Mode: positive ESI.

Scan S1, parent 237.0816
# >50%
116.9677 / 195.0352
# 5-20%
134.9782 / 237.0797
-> Reads as calcium adduct ion (CaC8H21O3S+). Observed at 3303 s.

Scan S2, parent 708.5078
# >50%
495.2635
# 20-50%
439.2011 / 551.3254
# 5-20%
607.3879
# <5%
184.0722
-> Ranked ion formulas (unconfirmed): C44H71NO4P+ (score 0.12, explains 100%). Observed at 3416 s.

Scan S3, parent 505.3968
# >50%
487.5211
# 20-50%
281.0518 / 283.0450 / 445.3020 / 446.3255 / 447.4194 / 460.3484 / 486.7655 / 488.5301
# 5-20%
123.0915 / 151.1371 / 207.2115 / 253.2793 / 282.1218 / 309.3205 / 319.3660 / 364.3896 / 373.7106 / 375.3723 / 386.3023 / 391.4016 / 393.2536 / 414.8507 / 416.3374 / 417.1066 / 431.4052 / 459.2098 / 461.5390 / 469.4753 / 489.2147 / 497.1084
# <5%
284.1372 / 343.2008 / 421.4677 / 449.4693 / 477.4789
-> Precursor loses C3H9N to 446.3255. Fragments with one fitting formula: 123.0915 C7H11N2+. Observed at 3290 s.

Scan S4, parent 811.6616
# >50%
184.0397 / 751.6425 [C43H89N2NaO4P+ (C2H4O2 lost)] / 752.5896 [C42H84NNaO6P+ (C3H9N lost)]
# 5-20%
627.6119 [C40H80N2NaO+ (C5H13O5P lost)] / 628.6151 / 793.7566
-> Ion formula probably C45H93N2NaO6P+. A better scan would help confirm this. Observed at 3612 s.

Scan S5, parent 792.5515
# >50%
184.0723 [C5H15NO4P+] / 651.5306
# 5-20%
91.0539 [C7H7+] / 93.0695 [C7H9+] / 95.0852 [C7H11+] / 105.0694 [C8H9+] / 109.1008 [C8H13+] / 117.0695 [C9H9+] / 119.0850 [C9H11+] / 131.0848 [C10H11+] / 145.1005 [C11H13+] / 164.0074 / 341.3032 [C21H41O3+] / 650.5160
# <5%
97.1008 [C7H13+] / 120.9657 / 123.1163 [C9H15+] / 133.1005 [C10H13+] / 267.2671 [C18H35O+] / 354.2770
-> Ion formula probably C45H79NO8P+. Class: Glycerophospholipids. Observed at 3256 s.

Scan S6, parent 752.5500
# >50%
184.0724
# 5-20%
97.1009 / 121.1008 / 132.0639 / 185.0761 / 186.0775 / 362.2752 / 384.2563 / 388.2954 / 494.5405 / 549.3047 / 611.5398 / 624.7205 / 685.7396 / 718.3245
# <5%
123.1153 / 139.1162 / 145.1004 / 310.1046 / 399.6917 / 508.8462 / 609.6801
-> Fragments with one fitting formula: 121.1008 C9H13+, 97.1009 C7H13+. Observed at 3233 s.

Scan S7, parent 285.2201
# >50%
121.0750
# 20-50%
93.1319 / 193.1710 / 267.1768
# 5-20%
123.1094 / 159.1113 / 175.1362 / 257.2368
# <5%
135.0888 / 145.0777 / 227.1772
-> Ion formula C20H29O+; adduct and structure open. A better scan would help confirm this. Much of the strong signal is not assigned to this ion. Observed at 3507 s.

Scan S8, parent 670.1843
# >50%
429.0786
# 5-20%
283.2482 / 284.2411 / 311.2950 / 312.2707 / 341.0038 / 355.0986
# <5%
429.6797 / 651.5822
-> Likely siloxane background ion. A better scan would help confirm this. Observed at 3461 s.

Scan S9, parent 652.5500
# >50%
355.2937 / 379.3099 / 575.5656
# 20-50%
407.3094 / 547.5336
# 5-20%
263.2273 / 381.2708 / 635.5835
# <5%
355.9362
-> Ion formula probably C39H74NO6+. A better scan would help confirm this. Observed at 3517 s.

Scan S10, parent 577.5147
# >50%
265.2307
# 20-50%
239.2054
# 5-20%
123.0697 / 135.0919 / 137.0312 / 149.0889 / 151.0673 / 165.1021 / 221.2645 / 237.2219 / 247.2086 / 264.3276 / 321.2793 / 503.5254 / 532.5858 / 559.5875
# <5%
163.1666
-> Ion formula C37H69O4+; adduct and structure open. A better scan would help confirm this. Much of the strong signal is not assigned to this ion. Observed at 3246 s.

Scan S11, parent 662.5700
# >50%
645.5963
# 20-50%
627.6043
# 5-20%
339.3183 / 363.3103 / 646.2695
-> Ion formula probably C41H76NO5+. A better scan would help confirm this. Much of the strong signal is not assigned to this ion. Observed at 3464 s.

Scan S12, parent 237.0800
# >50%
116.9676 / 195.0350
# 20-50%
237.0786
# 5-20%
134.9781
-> Reads as calcium adduct ion (CaC8H21O3S+). Observed at 3242 s.

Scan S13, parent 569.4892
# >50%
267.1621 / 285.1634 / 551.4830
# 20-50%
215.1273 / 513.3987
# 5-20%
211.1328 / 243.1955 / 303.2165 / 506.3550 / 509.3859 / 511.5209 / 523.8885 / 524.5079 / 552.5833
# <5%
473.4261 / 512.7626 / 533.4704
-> Ion formula probably C38H65O3+. Observed at 3568 s.

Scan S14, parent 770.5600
# >50%
629.5980 [C39H82O3P+ (C2NNaO5 lost)]
# 5-20%
184.0337 / 627.6906 / 628.6785 / 711.5767
-> A weak lead: PC 33:0, C41H82NO8P, [M+Na]+. This ion alone may not settle the call. Observed at 3314 s.

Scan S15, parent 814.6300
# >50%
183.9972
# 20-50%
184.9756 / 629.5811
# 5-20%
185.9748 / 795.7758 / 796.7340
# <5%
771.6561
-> Ion formula probably C46H89NO8P+. A better scan would help confirm this. Much of the strong signal is not assigned to this ion. Observed at 3463 s.

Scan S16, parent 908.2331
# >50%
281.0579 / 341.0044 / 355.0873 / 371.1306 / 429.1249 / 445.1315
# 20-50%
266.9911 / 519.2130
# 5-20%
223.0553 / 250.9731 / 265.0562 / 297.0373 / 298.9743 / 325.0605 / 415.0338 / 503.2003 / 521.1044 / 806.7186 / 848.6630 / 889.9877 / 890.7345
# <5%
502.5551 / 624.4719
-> Likely siloxane background ion. A better scan would help confirm this. Observed at 3370 s.

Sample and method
Sample origin: Mus musculus
MS platform: LTQ Orbitrap Velos
Time: 1 days
Method: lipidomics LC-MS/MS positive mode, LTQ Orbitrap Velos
Material: lung
Treatment: mock infection (PBS)
Study: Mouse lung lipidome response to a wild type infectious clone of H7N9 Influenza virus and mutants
